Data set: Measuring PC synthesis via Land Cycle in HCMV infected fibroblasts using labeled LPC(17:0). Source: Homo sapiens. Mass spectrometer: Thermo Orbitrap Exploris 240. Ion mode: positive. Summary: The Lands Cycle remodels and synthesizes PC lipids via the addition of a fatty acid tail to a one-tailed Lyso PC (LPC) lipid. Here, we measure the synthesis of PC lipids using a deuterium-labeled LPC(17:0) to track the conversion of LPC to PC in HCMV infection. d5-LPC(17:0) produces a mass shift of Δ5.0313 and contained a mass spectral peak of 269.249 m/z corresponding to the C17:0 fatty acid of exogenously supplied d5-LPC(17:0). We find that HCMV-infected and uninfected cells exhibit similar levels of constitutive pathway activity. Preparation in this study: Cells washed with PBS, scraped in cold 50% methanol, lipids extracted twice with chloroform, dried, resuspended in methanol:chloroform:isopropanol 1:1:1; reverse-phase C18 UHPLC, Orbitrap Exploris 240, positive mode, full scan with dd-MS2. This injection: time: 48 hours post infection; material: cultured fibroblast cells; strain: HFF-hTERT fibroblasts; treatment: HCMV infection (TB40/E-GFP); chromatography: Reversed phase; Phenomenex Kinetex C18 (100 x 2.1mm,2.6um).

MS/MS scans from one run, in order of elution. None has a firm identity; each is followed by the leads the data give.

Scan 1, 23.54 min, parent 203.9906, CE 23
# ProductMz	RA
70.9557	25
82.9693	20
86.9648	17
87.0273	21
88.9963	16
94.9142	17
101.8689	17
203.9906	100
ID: Reads as inorganic or metal-containing ion. Estimated probability 0.65.

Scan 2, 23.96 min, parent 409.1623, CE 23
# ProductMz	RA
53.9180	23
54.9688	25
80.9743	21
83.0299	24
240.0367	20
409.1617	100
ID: Tentative composition C22H26NaO6+. This ion alone may not settle the call. Some main peaks are unassigned, so the spectrum may be mixed.

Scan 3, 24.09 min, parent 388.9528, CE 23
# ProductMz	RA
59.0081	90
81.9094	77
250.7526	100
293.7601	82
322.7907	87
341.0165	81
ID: Reads as inorganic or metal-containing ion. Estimated probability 0.65.

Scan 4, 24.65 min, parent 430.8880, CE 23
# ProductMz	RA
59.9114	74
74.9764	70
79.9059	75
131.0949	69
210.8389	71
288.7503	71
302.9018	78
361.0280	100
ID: Reads as inorganic or metal-containing ion. Estimated probability 0.65.

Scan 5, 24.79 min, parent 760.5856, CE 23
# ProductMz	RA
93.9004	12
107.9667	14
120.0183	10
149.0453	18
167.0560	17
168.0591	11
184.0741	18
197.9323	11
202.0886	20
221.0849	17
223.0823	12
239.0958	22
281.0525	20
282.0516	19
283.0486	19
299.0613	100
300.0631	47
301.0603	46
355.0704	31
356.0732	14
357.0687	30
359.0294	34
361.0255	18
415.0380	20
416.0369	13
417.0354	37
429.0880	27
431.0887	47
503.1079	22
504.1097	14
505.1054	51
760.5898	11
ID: Unknown. The spectrum may be mixed.

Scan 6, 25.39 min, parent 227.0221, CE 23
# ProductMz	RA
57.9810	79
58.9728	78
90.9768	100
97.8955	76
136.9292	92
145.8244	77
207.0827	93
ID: Reads as inorganic or metal-containing ion. Estimated probability 0.65.

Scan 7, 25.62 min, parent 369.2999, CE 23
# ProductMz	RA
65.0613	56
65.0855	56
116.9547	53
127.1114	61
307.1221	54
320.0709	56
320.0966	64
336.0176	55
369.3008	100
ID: Tentative composition C22H41O4+. Some main peaks are unassigned, so the spectrum may be mixed.

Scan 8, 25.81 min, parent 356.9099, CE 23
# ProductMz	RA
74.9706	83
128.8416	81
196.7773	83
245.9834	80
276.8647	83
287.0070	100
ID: Reads as inorganic or metal-containing ion. Estimated probability 0.65.

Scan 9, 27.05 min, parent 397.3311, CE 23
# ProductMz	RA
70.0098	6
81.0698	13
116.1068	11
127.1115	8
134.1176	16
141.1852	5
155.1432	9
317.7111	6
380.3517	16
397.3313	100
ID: Ion formula C24H45O4+; adduct and structure open. This scan alone may not settle the call.

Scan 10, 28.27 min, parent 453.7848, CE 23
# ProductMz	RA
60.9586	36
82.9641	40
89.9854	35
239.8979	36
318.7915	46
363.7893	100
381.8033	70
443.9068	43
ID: Reads as inorganic or metal-containing ion. Estimated probability 0.65.

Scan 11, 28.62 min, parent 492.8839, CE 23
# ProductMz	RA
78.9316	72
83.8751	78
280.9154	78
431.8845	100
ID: Reads as inorganic or metal-containing ion. Estimated probability 0.65.

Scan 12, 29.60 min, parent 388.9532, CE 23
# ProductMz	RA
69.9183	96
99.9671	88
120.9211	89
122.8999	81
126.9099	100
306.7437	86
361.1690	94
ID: Reads as inorganic or metal-containing ion. Estimated probability 0.65.
